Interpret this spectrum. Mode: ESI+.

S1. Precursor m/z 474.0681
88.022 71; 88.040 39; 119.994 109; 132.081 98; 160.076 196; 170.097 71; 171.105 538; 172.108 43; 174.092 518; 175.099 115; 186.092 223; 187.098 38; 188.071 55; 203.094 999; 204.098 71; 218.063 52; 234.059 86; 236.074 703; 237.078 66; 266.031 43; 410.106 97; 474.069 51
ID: Small ions: 132.081 C9H10N+. Candidate ion formulas, none certain: C22H20NO7S2+, score 0.15. Elutes at 21.1 min.

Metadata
Source given for the study: environmental samples
Study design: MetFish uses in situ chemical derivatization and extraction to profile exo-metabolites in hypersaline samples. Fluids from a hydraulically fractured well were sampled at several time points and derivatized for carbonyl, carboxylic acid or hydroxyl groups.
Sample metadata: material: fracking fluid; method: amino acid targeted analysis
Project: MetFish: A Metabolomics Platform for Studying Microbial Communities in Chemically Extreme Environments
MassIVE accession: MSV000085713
